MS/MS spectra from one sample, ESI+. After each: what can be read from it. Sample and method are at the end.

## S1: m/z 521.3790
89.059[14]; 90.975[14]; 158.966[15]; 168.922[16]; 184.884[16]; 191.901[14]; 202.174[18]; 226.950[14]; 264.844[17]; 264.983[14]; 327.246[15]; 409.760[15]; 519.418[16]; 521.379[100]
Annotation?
Tentative composition C29H54NaO6+. Another ion of the same compound would help confirm this. Much of the strong signal is not assigned to this ion. It comes off at 584 s.

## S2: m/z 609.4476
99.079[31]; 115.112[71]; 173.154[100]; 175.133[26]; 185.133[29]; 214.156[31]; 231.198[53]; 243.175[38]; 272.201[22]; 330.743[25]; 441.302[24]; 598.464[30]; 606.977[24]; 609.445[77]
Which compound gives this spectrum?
Unassigned. It comes off at 545 s.

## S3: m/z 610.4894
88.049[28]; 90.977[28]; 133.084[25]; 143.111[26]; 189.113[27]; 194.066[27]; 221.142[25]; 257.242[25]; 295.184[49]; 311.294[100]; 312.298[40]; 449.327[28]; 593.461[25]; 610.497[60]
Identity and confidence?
Precursor loses NH3 to 593.461. It comes off at 507 s.

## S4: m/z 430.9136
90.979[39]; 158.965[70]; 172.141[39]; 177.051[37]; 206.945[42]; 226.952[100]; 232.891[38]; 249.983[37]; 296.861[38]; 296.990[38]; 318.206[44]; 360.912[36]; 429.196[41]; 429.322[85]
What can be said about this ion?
Reads as inorganic or metal-containing ion. A better scan would help confirm this. (p = 0.72). It comes off at 585 s.

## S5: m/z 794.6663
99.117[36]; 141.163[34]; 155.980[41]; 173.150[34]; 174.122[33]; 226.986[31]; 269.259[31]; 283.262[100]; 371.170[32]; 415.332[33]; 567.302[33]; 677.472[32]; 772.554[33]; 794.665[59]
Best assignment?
Fragments with one fitting formula: 141.163 C10H21+, 99.117 C7H15+. It comes off at 529 s.

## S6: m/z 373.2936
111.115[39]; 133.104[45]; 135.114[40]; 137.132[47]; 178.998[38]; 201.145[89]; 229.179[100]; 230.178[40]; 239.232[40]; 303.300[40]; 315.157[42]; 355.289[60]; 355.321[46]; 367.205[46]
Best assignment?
Tentative composition C21H41O5+. Another ion of the same compound would help confirm this. Much of the strong signal is not assigned to this ion. It comes off at 470 s.

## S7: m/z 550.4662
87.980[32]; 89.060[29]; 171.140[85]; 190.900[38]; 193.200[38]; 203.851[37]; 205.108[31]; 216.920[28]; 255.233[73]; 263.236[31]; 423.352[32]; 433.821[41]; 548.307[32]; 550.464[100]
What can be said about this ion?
Fragments with one fitting formula: 89.060 C4H9O2+. It comes off at 542 s.

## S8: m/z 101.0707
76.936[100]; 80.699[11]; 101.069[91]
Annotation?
Tentative composition C4H9N2O+. A better scan would help confirm this. It comes off at 522 s.

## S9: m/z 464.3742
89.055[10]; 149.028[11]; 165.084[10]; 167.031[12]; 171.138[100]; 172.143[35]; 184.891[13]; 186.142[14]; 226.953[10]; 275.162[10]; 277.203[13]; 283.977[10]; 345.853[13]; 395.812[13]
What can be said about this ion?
Tentative composition C28H50NO4+. Much of the strong signal is not assigned to this ion. It comes off at 550 s.

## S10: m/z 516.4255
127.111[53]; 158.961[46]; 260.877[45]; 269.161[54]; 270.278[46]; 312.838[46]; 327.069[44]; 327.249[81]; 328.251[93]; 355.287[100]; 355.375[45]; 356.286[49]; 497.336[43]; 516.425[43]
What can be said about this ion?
Tentative composition C29H58NO6+. Much of the strong signal is not assigned to this ion. It comes off at 586 s.

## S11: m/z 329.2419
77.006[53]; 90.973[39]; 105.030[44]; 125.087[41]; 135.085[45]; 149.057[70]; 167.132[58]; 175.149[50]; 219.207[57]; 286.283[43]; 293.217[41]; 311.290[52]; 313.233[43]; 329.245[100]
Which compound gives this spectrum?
Tentative composition C17H33N2O4+. This spectrum alone may not be enough to confirm it. Much of the strong signal is not assigned to this ion. It comes off at 509 s.

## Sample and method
Source: Homo sapiens
Instrument: maXis
Study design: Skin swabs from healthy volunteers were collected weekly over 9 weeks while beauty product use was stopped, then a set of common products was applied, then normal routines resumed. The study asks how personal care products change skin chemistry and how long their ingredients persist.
Material: skin swab, Foot
Time: week 9
Treatment: personal products resumed
Method: C18 positive ESI, maXis Q-TOF
Clinical group: healthy
Study: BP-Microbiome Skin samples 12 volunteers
